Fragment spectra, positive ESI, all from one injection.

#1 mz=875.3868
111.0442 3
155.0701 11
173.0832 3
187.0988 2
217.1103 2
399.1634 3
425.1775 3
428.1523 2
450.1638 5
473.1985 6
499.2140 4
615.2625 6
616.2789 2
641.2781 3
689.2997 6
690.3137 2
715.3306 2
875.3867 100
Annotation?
Tentative composition C39H64NaO20+. RT 5.2 min.
Peak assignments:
m/z 111.0442 C6H7O2+
m/z 399.1634 C17H28NaO9+
m/z 499.2140 C22H36NaO11+
m/z 615.2625 C27H44NaO14+
m/z 641.2781 C29H46NaO14+
m/z 690.3137 C32H50O16+•
m/z 875.3867 C39H64NaO20+ precursor

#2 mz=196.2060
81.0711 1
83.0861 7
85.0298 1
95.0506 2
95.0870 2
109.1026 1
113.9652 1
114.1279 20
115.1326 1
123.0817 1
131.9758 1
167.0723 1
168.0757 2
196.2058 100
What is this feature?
Tentatively N,N-Dicyclohexylmethylamine, CN(C1CCCCC1)C1CCCCC1 (C13H25N, [M+H]+). The call may need more than this one scan. RT 5.3 min.
Peak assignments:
m/z 81.0711 C6H9+
m/z 83.0861 C6H11+
m/z 114.1279 C7H16N+ loss of C6H10
m/z 196.2058 C13H26N+ precursor
Ranked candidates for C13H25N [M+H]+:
62% N,N-Dicyclohexylmethylamine, CN(C1CCCCC1)C1CCCCC1
4% N-hept-6-enylcyclohexanamine, C=CCCCCCNC1CCCCC1
34% none of these

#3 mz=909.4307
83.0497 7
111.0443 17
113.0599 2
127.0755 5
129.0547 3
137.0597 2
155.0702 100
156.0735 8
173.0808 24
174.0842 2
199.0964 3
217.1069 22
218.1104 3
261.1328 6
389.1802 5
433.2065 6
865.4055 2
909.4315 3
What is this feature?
Low-mass fragments fit 111.0443 C6H7O2+, 83.0497 C5H7O+. No formula scored well. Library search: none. RT 5.5 min.

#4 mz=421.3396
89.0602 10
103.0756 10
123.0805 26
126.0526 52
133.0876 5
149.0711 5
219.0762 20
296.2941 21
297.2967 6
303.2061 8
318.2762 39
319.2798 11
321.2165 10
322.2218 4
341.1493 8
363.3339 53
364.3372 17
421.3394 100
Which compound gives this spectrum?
Tentatively pendecamaine, CCCCCCCCCCCCCCCC(=O)NCCC[N+](C)(C)CC(=O)[O-] or a related isomer (C23H46N2O3, [M+Na]+). RT 6.0 min.
Peak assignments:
m/z 103.0756 C5H11O2+
m/z 123.0805 C8H11O+
m/z 126.0526 C4H9NNaO2+
m/z 296.2941 C19H38NO+
m/z 318.2762 C19H37NNaO+
m/z 321.2165 C16H30N2NaO3+
m/z 363.3339 C21H44N2NaO+ loss of C2H2O2
m/z 421.3394 C23H46N2NaO3+ precursor
Ranked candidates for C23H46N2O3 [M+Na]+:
64% pendecamaine, CCCCCCCCCCCCCCCC(=O)NCCC[N+](C)(C)CC(=O)[O-]
36% none of these

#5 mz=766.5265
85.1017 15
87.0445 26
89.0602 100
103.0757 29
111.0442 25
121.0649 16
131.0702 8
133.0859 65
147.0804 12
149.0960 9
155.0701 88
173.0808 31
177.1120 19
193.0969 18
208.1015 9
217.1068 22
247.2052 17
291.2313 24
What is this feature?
Tentative composition C39H76NO13+. This ion alone may not settle the call. RT 6.7 min.
Peak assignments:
m/z 85.1017 C6H13+
m/z 87.0445 C4H7O2+
m/z 89.0602 C4H9O2+
m/z 103.0757 C5H11O2+
m/z 111.0442 C6H7O2+
m/z 121.0649 C8H9O+
m/z 131.0702 C6H11O3+
m/z 147.0804 C10H11O+
m/z 149.0960 C10H13O+
m/z 177.1120 C8H17O4+
m/z 217.1068 C10H17O5+
m/z 247.2052 C17H27O+
m/z 291.2313 C19H31O2+

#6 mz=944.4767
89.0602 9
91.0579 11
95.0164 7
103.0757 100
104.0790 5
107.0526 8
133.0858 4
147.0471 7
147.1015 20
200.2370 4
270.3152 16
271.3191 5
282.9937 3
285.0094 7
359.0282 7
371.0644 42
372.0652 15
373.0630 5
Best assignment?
Low-mass fragments fit 103.0757 C5H11O2+, 89.0602 C4H9O2+. No formula scored well. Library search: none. RT 8.3 min.

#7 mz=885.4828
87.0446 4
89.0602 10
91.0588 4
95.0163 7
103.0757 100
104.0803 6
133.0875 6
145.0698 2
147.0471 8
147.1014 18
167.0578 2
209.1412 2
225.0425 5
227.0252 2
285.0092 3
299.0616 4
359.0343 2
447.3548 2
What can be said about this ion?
Low-mass fragments fit 103.0757 C5H11O2+, 89.0602 C4H9O2+. No formula scored well. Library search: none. RT 10.6 min.

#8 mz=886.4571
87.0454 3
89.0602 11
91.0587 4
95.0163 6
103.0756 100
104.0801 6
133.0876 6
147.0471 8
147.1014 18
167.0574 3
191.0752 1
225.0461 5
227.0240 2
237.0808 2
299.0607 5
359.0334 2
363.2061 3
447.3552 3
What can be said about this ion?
Low-mass fragments fit 103.0756 C5H11O2+, 89.0602 C4H9O2+. No formula scored well. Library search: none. RT 10.7 min.

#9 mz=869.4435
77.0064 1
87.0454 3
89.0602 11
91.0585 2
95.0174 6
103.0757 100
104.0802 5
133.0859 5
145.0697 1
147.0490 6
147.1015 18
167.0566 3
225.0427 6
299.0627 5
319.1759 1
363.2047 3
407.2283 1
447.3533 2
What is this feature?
Low-mass fragments fit 103.0757 C5H11O2+, 89.0602 C4H9O2+. No formula scored well. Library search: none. RT 10.7 min.

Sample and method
Organism or sample type: Homo sapiens
Acquired on: Q Exactive
Study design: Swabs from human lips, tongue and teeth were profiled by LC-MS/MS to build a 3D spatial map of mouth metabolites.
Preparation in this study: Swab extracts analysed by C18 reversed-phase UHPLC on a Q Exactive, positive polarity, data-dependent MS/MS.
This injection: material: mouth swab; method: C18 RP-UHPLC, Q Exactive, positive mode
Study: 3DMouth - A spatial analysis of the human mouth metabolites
Tags: Human, Swab, Mouth, Teeth
